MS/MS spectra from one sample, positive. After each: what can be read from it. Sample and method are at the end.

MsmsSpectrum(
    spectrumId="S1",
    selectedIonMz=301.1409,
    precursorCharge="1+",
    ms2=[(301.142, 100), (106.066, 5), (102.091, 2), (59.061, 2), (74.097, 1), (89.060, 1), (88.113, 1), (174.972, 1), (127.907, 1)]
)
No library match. Tentative formulas, best first: C14H17N6O2+, score 0.14. By mass alone: 106.066 C7H8N+, 89.060 C4H9O2+, 88.113 C5H14N+, 74.097 C4H12N+, 59.061 C2H7N2+. Often a marker: 89.060 (polyethylene glycol unit); isomers are possible. RT 10.3 min.

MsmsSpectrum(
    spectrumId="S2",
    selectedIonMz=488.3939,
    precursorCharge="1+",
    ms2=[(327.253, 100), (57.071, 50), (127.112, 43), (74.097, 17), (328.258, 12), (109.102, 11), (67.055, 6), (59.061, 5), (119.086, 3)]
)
Ion formula probably C27H54NO6+. RT 10.4 min.
Assigned peaks: 57.071: C4H9+; 67.055: C5H7+; 109.102: C8H13+; 127.112: C8H15O+; 327.253: C19H35O4+

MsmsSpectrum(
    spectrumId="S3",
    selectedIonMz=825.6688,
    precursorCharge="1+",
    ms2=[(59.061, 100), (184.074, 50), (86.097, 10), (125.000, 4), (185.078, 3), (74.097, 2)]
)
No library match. No confident formula. By mass alone: 86.097 C5H12N+, 59.061 C2H7N2+. RT 10.4 min.

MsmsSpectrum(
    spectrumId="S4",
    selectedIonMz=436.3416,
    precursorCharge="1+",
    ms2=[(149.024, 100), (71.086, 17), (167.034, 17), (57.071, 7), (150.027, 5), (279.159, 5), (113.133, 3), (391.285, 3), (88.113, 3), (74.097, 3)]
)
Ion C26H46NO4+, likely [M+NH4]+ of C26H42O4; structure open. Class: Benzene and substituted derivatives. RT 10.4 min.
Assigned peaks: 57.071: C4H9+; 71.086: C5H11+; 149.024: C8H5O3+; 167.034: C8H7O4+; 279.159: C16H23O4+
Candidates for C26H42O4 [M+NH4]+, with the chance of each: Dinonyl phthalate, CCCCCCCCCOC(=O)c1ccccc1C(=O)OCCCCCCCCC 11%; Octyl decyl phthalate, CCCCCCCCCCOC(=O)c1ccccc1C(=O)OCCCCCCCC 5%; 1-O-heptyl 2-O-undecyl benzene-1,2-dicarboxylate, CCCCCCCCCCCOC(=O)c1ccccc1C(=O)OCCCCCCC 4%; bis(2-ethylheptyl) benzene-1,2-dicarboxylate, CCCCCC(CC)COC(=O)c1ccccc1C(=O)OCC(CC)CCCCC 3%; none of these 77%

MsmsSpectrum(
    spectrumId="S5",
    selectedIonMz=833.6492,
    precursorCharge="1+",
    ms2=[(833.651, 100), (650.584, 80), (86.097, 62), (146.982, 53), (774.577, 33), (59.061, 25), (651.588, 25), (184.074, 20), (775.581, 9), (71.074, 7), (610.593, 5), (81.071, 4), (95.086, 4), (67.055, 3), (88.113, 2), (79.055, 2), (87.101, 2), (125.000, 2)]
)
The ion is C47H91N2NaO6P+. Class: Sphingolipids. RT 10.4 min.
Assigned peaks: 59.061: C2H7N2+; 81.071: C6H9+; 86.097: C5H12N+; 95.086: C7H11+; 146.982: C2H5NaO4P+; 774.577: C44H82NNaO6P+; 833.651: C47H91N2NaO6P+ (precursor)

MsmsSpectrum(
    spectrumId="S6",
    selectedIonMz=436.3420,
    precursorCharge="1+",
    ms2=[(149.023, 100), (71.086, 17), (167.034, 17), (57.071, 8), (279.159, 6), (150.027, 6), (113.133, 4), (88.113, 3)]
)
Ion C26H46NO4+, likely [M+NH4]+ of C26H42O4; structure open. Class: Benzene and substituted derivatives. RT 10.6 min.
Assigned peaks: 57.071: C4H9+; 71.086: C5H11+; 149.023: C8H5O3+; 167.034: C8H7O4+; 279.159: C16H23O4+
Candidates for C26H42O4 [M+NH4]+, with the chance of each: Dinonyl phthalate, CCCCCCCCCOC(=O)c1ccccc1C(=O)OCCCCCCCCC 11%; Octyl decyl phthalate, CCCCCCCCCCOC(=O)c1ccccc1C(=O)OCCCCCCCC 5%; 1-O-heptyl 2-O-undecyl benzene-1,2-dicarboxylate, CCCCCCCCCCCOC(=O)c1ccccc1C(=O)OCCCCCCC 4%; bis(2-ethylheptyl) benzene-1,2-dicarboxylate, CCCCCC(CC)COC(=O)c1ccccc1C(=O)OCC(CC)CCCCC 3%; none of these 77%

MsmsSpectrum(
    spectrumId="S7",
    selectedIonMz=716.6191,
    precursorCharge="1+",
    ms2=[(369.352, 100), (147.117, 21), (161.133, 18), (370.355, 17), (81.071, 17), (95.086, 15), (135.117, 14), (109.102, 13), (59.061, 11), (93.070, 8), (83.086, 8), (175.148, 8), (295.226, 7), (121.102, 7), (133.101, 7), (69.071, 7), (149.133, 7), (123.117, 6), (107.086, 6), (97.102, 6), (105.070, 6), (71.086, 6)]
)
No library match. No confident formula. By mass alone: 161.133 C12H17+, 149.133 C11H17+, 147.117 C11H15+, 135.117 C10H15+, 133.101 C10H13+, 123.117 C9H15+, 121.102 C9H13+, 109.102 C8H13+, 107.086 C8H11+, 105.070 C8H9+, 97.102 C7H13+, 95.086 C7H11+, 93.070 C7H9+, 83.086 C6H11+, 81.071 C6H9+, 71.086 C5H11+, 69.071 C5H9+, 59.061 C2H7N2+. RT 10.6 min.

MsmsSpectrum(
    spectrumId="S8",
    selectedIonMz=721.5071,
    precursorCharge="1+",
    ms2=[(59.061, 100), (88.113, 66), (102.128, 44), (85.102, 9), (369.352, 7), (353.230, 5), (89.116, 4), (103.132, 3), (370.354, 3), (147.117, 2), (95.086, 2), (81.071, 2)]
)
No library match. No confident formula. By mass alone: 102.128 C6H16N+, 88.113 C5H14N+, 85.102 C6H13+, 59.061 C2H7N2+. RT 10.6 min.

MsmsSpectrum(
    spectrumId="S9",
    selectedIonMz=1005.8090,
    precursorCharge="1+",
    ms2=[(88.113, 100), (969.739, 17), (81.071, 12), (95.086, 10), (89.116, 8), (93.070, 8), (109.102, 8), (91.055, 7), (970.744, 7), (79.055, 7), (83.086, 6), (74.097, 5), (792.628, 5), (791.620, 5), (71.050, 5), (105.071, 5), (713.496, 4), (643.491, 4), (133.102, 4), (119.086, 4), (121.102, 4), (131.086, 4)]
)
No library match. No confident formula. By mass alone: 109.102 C8H13+, 95.086 C7H11+, 93.070 C7H9+, 91.055 C7H7+, 88.113 C5H14N+, 83.086 C6H11+, 81.071 C6H9+, 79.055 C6H7+, 74.097 C4H12N+. RT 10.7 min.

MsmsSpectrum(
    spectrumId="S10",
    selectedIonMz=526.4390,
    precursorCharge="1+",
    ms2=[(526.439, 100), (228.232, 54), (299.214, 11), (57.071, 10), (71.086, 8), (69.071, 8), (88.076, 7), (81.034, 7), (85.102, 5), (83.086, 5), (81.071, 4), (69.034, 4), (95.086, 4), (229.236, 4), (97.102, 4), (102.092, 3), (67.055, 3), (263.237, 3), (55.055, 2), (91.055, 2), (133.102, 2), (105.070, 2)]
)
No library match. No confident formula. By mass alone: 97.102 C7H13+, 95.086 C7H11+, 88.076 C4H10NO+, 85.102 C6H13+, 83.086 C6H11+, 81.071 C6H9+, 81.034 C5H5O+, 71.086 C5H11+, 69.071 C5H9+, 69.034 C4H5O+, 67.055 C5H7+, 57.071 C4H9+. RT 10.8 min.

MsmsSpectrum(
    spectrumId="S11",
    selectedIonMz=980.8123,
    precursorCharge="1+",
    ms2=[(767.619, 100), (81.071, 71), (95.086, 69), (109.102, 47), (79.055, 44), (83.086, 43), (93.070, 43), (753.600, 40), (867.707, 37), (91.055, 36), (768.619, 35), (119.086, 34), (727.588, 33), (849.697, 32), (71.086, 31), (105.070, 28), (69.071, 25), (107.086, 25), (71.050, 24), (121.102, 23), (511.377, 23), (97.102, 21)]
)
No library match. No confident formula. By mass alone: 121.102 C9H13+, 119.086 C9H11+, 109.102 C8H13+, 107.086 C8H11+, 105.070 C8H9+, 97.102 C7H13+, 95.086 C7H11+, 93.070 C7H9+, 91.055 C7H7+, 83.086 C6H11+, 81.071 C6H9+, 79.055 C6H7+, 71.086 C5H11+, 71.050 C4H7O+, 69.071 C5H9+. Often a marker: 91.055 (benzyl or tropylium); isomers are possible. RT 10.9 min.

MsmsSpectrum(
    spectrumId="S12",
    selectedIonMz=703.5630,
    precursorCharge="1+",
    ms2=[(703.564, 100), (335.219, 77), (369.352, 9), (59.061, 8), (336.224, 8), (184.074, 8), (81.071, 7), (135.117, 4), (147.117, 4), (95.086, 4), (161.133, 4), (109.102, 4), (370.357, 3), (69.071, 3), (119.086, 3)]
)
Ion C45H76NaO4+, likely [M+Na]+ of C45H76O4; structure open. Class: Steroids and steroid derivatives. A better scan would help confirm this. RT 11.0 min.
Assigned peaks: 69.071: C5H9+; 81.071: C6H9+; 95.086: C7H11+; 109.102: C8H13+; 135.117: C10H15+; 147.117: C11H15+; 161.133: C12H17+; 335.219: C18H32NaO4+; 703.564: C45H76NaO4+ (precursor)

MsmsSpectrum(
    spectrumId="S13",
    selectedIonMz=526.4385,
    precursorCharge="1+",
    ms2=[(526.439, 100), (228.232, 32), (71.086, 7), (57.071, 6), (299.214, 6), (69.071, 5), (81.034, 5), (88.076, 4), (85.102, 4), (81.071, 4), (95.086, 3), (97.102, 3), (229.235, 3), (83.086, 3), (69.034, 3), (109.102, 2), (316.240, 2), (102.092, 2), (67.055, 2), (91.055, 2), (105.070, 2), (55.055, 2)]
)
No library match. Tentative formulas, best first: C31H61NO3P+, score 0.65. Top candidate: [M+H]+ of C31H60NO3P. Under C31H61NO3P+: fragments: 109.102 C8H13+, 105.070 C8H9+, 97.102 C7H13+, 95.086 C7H11+, 91.055 C7H7+, 85.102 C6H13+, 83.086 C6H11+, 81.071 C6H9+, 71.086 C5H11+, 69.071 C5H9+, 67.055 C5H7+, 57.071 C4H9+, 55.055 C4H7+. RT 11.1 min.

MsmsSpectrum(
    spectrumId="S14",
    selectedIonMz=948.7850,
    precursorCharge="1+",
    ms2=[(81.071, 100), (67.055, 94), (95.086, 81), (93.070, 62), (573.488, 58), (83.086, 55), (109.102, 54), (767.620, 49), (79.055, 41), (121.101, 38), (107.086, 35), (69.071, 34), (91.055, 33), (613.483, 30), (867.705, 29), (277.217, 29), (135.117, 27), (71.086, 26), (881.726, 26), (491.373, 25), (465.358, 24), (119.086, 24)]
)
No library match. No confident formula. By mass alone: 135.117 C10H15+, 121.101 C9H13+, 119.086 C9H11+, 109.102 C8H13+, 107.086 C8H11+, 95.086 C7H11+, 93.070 C7H9+, 91.055 C7H7+, 83.086 C6H11+, 81.071 C6H9+, 79.055 C6H7+, 71.086 C5H11+, 69.071 C5H9+, 67.055 C5H7+. Often a marker: 91.055 (benzyl or tropylium); isomers are possible. RT 11.1 min.

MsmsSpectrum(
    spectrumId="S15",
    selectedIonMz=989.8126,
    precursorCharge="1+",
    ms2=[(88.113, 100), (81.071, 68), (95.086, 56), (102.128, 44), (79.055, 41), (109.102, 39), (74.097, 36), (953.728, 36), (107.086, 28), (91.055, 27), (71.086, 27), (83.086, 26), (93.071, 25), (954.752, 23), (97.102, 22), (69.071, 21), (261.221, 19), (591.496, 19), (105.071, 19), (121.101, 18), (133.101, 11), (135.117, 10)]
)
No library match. No confident formula. By mass alone: 135.117 C10H15+, 133.101 C10H13+, 121.101 C9H13+, 109.102 C8H13+, 107.086 C8H11+, 105.071 C8H9+, 102.128 C6H16N+, 97.102 C7H13+, 95.086 C7H11+, 93.071 C7H9+, 91.055 C7H7+, 88.113 C5H14N+, 83.086 C6H11+, 81.071 C6H9+, 79.055 C6H7+, 74.097 C4H12N+, 71.086 C5H11+, 69.071 C5H9+. Often a marker: 91.055 (benzyl or tropylium); isomers are possible. RT 11.2 min.

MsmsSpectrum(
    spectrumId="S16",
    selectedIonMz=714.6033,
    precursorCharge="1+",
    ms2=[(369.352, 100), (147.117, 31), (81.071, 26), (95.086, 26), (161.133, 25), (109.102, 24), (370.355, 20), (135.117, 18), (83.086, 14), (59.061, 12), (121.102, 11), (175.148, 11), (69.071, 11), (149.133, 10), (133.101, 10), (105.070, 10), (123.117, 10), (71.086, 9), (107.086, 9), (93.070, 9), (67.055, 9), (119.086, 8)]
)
Ion formula probably C45H80NO5+. RT 11.2 min.
Assigned peaks: 67.055: C5H7+; 69.071: C5H9+; 71.086: C5H11+; 81.071: C6H9+; 83.086: C6H11+; 93.070: C7H9+; 95.086: C7H11+; 105.070: C8H9+; 107.086: C8H11+; 109.102: C8H13+; 119.086: C9H11+; 121.102: C9H13+; 123.117: C9H15+; 133.101: C10H13+; 135.117: C10H15+; 147.117: C11H15+; 149.133: C11H17+; 161.133: C12H17+; 175.148: C13H19+; 369.352: C27H45+
Candidates for C45H79NO5 [M+H]+, with the chance of each: CCCCC=CCC=CCCCCCCCC(=O)OC(CCCCCC=CCC=CCCCCCCC)CCCCCCCC(=O)NCC(=O)O 10%; CCCCCCC=CCC=CCCCCCCCC(=O)OC(CCCC=CCC=CCCCCCCC)CCCCCCCC(=O)NCC(=O)O 4%; CCCCCC=CCC=CCCCC(CCCCCCCC(=O)NCC(=O)O)OC(=O)CCCCCCCCCC=CCC=CCCCCCC 3%; none of these 83%

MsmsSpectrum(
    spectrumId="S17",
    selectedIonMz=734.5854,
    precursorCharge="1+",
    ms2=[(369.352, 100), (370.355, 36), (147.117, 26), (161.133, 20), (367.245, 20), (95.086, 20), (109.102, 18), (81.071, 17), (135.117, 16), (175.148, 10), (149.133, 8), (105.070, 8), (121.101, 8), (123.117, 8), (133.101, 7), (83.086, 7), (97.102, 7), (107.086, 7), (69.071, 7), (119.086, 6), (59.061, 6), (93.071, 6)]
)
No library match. No confident formula. By mass alone: 161.133 C12H17+, 149.133 C11H17+, 147.117 C11H15+, 135.117 C10H15+, 133.101 C10H13+, 123.117 C9H15+, 121.101 C9H13+, 119.086 C9H11+, 109.102 C8H13+, 107.086 C8H11+, 105.070 C8H9+, 97.102 C7H13+, 95.086 C7H11+, 93.071 C7H9+, 83.086 C6H11+, 81.071 C6H9+, 69.071 C5H9+, 59.061 C2H7N2+. RT 11.2 min.

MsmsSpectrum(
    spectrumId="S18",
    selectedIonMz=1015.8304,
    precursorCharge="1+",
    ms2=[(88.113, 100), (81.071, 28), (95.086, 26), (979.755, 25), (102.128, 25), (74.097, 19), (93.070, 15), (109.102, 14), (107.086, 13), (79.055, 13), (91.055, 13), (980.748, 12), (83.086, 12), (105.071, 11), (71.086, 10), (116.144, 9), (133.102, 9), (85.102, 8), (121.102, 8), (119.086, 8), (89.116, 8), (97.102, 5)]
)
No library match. No confident formula. By mass alone: 133.102 C10H13+, 121.102 C9H13+, 119.086 C9H11+, 116.144 C7H18N+, 109.102 C8H13+, 107.086 C8H11+, 105.071 C8H9+, 102.128 C6H16N+, 97.102 C7H13+, 95.086 C7H11+, 93.070 C7H9+, 91.055 C7H7+, 88.113 C5H14N+, 85.102 C6H13+, 83.086 C6H11+, 81.071 C6H9+, 79.055 C6H7+, 74.097 C4H12N+, 71.086 C5H11+. RT 11.2 min.

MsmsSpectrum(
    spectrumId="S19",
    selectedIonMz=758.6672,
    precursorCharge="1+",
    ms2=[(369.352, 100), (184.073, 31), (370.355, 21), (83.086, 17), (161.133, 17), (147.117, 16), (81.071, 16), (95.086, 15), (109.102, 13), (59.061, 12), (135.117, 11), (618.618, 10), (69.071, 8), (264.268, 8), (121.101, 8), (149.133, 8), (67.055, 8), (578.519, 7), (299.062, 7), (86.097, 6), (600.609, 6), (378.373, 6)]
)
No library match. No confident formula. By mass alone: 161.133 C12H17+, 149.133 C11H17+, 147.117 C11H15+, 135.117 C10H15+, 121.101 C9H13+, 109.102 C8H13+, 95.086 C7H11+, 86.097 C5H12N+, 83.086 C6H11+, 81.071 C6H9+, 69.071 C5H9+, 67.055 C5H7+, 59.061 C2H7N2+. RT 11.2 min.

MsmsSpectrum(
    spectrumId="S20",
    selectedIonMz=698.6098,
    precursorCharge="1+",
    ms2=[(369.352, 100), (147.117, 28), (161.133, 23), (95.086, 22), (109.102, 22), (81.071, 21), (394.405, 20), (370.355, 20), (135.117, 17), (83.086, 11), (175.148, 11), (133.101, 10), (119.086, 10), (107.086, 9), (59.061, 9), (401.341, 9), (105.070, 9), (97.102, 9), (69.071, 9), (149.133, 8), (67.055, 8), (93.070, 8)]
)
Ion formula probably C45H80NO4+. RT 11.2 min.
Assigned peaks: 67.055: C5H7+; 69.071: C5H9+; 81.071: C6H9+; 83.086: C6H11+; 93.070: C7H9+; 95.086: C7H11+; 97.102: C7H13+; 105.070: C8H9+; 107.086: C8H11+; 109.102: C8H13+; 119.086: C9H11+; 133.101: C10H13+; 135.117: C10H15+; 147.117: C11H15+; 149.133: C11H17+; 161.133: C12H17+; 175.148: C13H19+; 369.352: C27H45+; 394.405: C26H52NO+; 401.341: C27H45O2+

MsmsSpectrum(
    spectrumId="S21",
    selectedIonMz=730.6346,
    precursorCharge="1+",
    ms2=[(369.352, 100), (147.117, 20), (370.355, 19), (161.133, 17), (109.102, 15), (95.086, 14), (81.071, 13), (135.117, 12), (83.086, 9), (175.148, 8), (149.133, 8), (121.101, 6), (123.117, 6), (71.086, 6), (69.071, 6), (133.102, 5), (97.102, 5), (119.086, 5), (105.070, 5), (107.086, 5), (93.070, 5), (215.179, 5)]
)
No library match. Tentative formulas, best first: C46H84NO5+, score 0.75. Top candidate: [M+NH4]+ of C46H80O5. Under C46H84NO5+: fragment formulas: 369.352 C27H45+, 215.179 C16H23+, 175.148 C13H19+, 161.133 C12H17+, 149.133 C11H17+, 147.117 C11H15+, 135.117 C10H15+, 133.102 C10H13+, 123.117 C9H15+, 121.101 C9H13+, 119.086 C9H11+, 109.102 C8H13+, 107.086 C8H11+, 105.070 C8H9+, 97.102 C7H13+, 95.086 C7H11+, 93.070 C7H9+, 83.086 C6H11+, 81.071 C6H9+, 71.086 C5H11+, 69.071 C5H9+. RT 11.2 min.

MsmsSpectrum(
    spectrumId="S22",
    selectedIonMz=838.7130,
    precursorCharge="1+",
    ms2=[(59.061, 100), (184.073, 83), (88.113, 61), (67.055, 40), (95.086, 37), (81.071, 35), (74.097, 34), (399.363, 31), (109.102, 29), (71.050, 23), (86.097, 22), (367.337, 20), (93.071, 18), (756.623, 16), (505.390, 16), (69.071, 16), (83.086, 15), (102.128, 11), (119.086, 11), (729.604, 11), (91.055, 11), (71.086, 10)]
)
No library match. No confident formula. By mass alone: 119.086 C9H11+, 109.102 C8H13+, 102.128 C6H16N+, 95.086 C7H11+, 93.071 C7H9+, 91.055 C7H7+, 88.113 C5H14N+, 86.097 C5H12N+, 83.086 C6H11+, 81.071 C6H9+, 74.097 C4H12N+, 71.086 C5H11+, 71.050 C4H7O+, 69.071 C5H9+, 67.055 C5H7+, 59.061 C2H7N2+. RT 11.3 min.

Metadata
Species: Homo sapiens
Extract: chloroform/methanol (2:1)
Material: plasma
Title: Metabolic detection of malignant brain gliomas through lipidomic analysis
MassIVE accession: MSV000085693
